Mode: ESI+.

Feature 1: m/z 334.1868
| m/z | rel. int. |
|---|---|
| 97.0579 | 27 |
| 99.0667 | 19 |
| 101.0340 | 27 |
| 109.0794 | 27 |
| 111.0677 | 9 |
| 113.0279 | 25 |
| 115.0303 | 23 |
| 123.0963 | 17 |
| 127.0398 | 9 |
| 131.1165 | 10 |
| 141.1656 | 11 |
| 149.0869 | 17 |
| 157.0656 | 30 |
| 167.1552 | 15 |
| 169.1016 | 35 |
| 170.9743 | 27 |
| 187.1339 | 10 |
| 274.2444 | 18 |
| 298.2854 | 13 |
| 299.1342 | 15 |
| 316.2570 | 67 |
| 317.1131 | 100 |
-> Ion formula C15H28NO7+; adduct and structure open. This scan alone may not settle the call. Some main peaks are unassigned, so the spectrum may be mixed. RT 385 s.

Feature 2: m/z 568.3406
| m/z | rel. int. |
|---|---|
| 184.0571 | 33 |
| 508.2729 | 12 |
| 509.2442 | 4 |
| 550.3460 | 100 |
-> Ion formula C30H51NO7P+; adduct and structure open. This scan alone may not settle the call. Some main peaks are unassigned, so the spectrum may be mixed. RT 391 s.

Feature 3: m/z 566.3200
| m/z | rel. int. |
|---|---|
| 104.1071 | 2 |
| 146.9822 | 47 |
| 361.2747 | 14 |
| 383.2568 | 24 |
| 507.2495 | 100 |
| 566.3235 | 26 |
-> Probably LPC 20:4, C28H50NO7P, as [M+Na]+. (p = 0.85). RT 392 s.
Fragment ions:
146.9822 = C2H5NaO4P+
361.2747 = C23H37O3+
507.2495 = C25H41NaO7P+ loss of C3H9N
566.3235 = precursor

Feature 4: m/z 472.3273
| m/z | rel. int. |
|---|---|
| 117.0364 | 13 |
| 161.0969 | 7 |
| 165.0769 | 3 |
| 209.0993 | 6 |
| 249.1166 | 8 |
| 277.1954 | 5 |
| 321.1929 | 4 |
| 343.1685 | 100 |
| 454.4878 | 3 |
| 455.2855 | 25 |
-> Ion formula C25H46NO7+; adduct and structure open. This scan alone may not settle the call. Some main peaks are unassigned, so the spectrum may be mixed. RT 393 s.

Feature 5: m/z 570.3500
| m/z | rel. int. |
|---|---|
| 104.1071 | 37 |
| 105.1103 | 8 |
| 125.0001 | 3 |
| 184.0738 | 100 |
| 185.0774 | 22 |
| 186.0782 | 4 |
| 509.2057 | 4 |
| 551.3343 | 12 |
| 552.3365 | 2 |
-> A weak lead: LPC 22:6, C30H50NO7P, [M+H]+. The selected precursor is its M+2 isotope peak. (p = 0.53). RT 396 s.

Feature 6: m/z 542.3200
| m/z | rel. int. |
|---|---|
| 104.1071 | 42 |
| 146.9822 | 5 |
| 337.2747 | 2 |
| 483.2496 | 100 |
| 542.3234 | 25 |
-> Ion C26H50NNaO7P+, likely [M+Na]+ of C26H50NO7P; structure open. Class: Glycerophospholipids. (p = 0.96). RT 408 s.
Fragment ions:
104.1071 = C5H14NO+
146.9822 = C2H5NaO4P+
483.2496 = C23H41NaO7P+ loss of C3H9N
542.3234 = precursor

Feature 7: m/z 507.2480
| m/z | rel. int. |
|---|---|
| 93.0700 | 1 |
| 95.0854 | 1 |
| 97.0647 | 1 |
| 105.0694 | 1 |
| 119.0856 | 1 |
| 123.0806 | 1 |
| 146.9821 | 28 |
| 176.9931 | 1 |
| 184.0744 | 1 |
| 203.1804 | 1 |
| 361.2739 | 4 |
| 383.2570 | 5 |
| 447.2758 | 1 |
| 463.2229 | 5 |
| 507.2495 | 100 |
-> Ion formula probably C25H41NaO7P+. (p = 0.59). RT 409 s.
Candidates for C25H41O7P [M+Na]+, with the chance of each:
CCCCCC=CCC=CCC=CCC=CCCCC(=O)OCC(O)COP1(=O)OCCO1 (in silico) 0.07
CCCCCC=CCC=CCC=CCC=CCCCC(=O)OC(CO)COP1(=O)OCCO1 (in silico) 0.03
none of these 0.90
Fragment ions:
119.0856 = C9H11+
146.9821 = C2H5NaO4P+
361.2739 = C23H37O3+ loss of C2H4NaO4P
383.2570 = C23H36NaO3+ loss of C2H5O4P
463.2229 = C23H37NaO6P+ loss of C2H4O
507.2495 = precursor

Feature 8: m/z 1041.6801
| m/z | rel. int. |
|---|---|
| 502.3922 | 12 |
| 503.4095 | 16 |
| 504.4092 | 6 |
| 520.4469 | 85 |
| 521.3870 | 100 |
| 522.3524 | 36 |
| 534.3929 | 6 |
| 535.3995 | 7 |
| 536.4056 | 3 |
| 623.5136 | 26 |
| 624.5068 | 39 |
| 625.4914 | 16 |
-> Ion formula probably C52H101N2O14P2+. The selected precursor is its M+2 isotope peak. RT 414 s.

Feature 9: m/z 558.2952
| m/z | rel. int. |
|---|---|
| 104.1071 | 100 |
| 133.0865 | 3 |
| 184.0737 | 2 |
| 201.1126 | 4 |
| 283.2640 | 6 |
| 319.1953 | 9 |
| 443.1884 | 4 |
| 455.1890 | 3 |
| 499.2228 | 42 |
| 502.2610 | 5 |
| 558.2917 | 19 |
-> A weak lead: LPC 18:2, C26H50NO7P, [M+K]+. Another ion of the same compound would help confirm this. (p = 0.55). RT 419 s.
Fragment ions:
104.1071 = C5H14NO+
201.1126 = C10H17O4+
283.2640 = C18H35O2+
499.2228 = C23H41KO7P+ loss of C3H9N
558.2917 = precursor

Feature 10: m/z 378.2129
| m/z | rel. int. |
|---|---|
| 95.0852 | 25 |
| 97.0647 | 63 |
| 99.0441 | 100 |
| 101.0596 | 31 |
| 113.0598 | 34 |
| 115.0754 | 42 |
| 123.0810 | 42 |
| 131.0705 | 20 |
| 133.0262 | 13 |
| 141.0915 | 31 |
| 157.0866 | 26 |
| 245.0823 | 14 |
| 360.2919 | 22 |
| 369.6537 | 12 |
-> Ion formula probably C17H32NO8+. The call may need more than this one scan. (p = 0.67). RT 421 s.
Fragment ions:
95.0852 = C7H11+
97.0647 = C6H9O+
99.0441 = C5H7O2+
101.0596 = C5H9O2+
113.0598 = C6H9O2+
115.0754 = C6H11O2+
123.0810 = C8H11O+
131.0705 = C6H11O3+
141.0915 = C8H13O2+
157.0866 = C8H13O3+

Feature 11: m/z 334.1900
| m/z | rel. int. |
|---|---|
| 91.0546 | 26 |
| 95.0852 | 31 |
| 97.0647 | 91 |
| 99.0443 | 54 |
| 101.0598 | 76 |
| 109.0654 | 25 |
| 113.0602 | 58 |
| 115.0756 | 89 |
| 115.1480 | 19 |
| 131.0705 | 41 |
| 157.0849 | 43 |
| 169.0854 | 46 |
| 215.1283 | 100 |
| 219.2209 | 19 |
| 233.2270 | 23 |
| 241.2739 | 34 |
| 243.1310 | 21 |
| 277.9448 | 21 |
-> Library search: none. No formula scored well. Low-mass fragments fit 131.0705 C6H11O3+, 115.1480 C8H19+, 115.0756 C6H11O2+, 113.0602 C6H9O2+, 109.0654 C7H9O+, 101.0598 C5H9O2+, 99.0443 C5H7O2+, 95.0852 C7H11+, 91.0546 C7H7+. RT 428 s.

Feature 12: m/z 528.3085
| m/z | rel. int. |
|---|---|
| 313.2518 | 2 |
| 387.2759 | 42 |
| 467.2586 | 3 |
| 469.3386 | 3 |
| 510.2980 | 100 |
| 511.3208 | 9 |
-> Probably LPE 22:5, C27H46NO7P, as [M+H]+. This scan alone may not settle the call. (p = 0.78). RT 430 s.
Fragment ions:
510.2980 = C27H45NO6P+ loss of H2O

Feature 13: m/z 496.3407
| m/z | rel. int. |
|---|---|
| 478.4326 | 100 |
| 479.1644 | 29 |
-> Ion formula probably C24H51NO7P+. Some main peaks are unassigned, so the spectrum may be mixed. RT 433 s.

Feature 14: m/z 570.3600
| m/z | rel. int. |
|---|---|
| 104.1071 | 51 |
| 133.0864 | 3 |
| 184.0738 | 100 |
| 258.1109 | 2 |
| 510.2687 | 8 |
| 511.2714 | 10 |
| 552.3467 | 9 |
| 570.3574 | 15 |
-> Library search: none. Ranked ion formulas (unconfirmed): C37H48NO4+, score 0.52. Under C37H48NO4+: fragments: 552.3467 C37H46NO3+, 104.1071 C5H14NO+. RT 438 s.

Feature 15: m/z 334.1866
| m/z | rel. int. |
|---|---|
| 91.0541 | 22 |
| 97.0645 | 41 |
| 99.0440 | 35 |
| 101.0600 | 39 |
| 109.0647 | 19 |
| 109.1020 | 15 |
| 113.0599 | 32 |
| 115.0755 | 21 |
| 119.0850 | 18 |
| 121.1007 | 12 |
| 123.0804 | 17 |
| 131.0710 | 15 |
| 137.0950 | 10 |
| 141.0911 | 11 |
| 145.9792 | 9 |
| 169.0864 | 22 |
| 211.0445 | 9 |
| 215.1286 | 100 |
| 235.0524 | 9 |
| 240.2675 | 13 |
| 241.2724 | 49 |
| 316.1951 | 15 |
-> Ion C15H28NO7+, likely [M+NH4]+ of C15H24O7; structure open. This scan alone may not settle the call. (p = 0.74). RT 439 s.
Fragment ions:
91.0541 = C7H7+
97.0645 = C6H9O+
99.0440 = C5H7O2+
101.0600 = C5H9O2+
109.0647 = C7H9O+
109.1020 = C8H13+
113.0599 = C6H9O2+
115.0755 = C6H11O2+
119.0850 = C9H11+
121.1007 = C9H13+
123.0804 = C8H11O+
131.0710 = C6H11O3+
141.0911 = C8H13O2+ loss of C7H15NO5
169.0864 = C9H13O3+ loss of C6H15NO4
215.1286 = C11H19O4+ loss of C4H9NO3

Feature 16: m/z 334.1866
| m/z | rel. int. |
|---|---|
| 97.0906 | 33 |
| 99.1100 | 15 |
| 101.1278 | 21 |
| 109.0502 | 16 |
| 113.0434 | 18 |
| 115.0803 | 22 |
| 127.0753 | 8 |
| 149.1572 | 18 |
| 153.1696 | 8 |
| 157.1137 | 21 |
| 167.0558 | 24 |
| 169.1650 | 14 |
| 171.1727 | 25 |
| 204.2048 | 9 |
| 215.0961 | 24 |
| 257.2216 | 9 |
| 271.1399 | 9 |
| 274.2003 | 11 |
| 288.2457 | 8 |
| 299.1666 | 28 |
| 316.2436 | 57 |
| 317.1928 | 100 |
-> Ion formula C15H28NO7+; adduct and structure open. This scan alone may not settle the call. Some main peaks are unassigned, so the spectrum may be mixed. RT 439 s.

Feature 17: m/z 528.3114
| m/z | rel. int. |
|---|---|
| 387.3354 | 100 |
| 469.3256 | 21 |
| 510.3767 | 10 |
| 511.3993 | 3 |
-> Ion formula C27H47NO7P+; adduct and structure open. This scan alone may not settle the call. RT 440 s.

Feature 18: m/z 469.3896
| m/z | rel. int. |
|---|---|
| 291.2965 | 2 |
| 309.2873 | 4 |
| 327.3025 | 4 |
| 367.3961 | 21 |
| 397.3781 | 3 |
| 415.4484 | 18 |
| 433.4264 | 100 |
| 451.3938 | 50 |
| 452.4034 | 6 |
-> Ion formula probably C28H53O5+. This scan alone may not settle the call. Some main peaks are unassigned, so the spectrum may be mixed. RT 445 s.

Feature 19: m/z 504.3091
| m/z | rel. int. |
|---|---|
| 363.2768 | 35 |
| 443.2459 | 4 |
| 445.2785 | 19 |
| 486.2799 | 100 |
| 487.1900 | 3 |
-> Ion formula C25H47NO7P+; adduct and structure open. This scan alone may not settle the call. Some main peaks are unassigned, so the spectrum may be mixed. RT 449 s.

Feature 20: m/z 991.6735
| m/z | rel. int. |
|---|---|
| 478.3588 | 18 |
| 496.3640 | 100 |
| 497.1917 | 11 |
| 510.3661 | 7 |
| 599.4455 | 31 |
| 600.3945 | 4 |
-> Ion formula C48H101N2O14P2+; adduct and structure open. This scan alone may not settle the call. (p = 0.96). RT 452 s.
Fragment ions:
496.3640 = C28H50NO6+
510.3661 = C25H52NO9+

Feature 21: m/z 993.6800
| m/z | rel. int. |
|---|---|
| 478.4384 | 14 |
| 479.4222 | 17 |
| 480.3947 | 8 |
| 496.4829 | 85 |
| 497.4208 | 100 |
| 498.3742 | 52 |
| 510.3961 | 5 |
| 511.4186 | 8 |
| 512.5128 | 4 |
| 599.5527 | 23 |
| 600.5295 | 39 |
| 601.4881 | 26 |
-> Ion formula probably C48H101N2O14P2+. The selected precursor is its M+2 isotope peak. (p = 0.87). RT 454 s.

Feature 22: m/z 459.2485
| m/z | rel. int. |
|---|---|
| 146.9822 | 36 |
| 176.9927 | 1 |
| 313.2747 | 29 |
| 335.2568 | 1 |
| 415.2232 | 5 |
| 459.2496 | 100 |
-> Tentatively C=COP(=O)(O)OCC(O)COC(=O)CCCCCCCCCCCCCCC or a related isomer (C21H41O7P, [M+Na]+). Class: Glycerophospholipids. (p = 0.51). RT 455 s.
Candidates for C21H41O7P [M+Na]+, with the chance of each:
C=COP(=O)(O)OCC(O)COC(=O)CCCCCCCCCCCCCCC 0.25
CCCCCCCCCCCCCCCC(=O)OCC(O)COP1(=O)OCCO1 (in silico) 0.10
none of these 0.65
Fragment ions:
146.9822 = C2H5NaO4P+
313.2747 = C19H37O3+ loss of C2H4NaO4P
459.2496 = precursor

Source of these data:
Sample origin: Homo sapiens
Mass spectrometer: LTQ Velos ETD
Material: blood plasma
Method: LC-MS/MS lipidomics, positive mode
Study: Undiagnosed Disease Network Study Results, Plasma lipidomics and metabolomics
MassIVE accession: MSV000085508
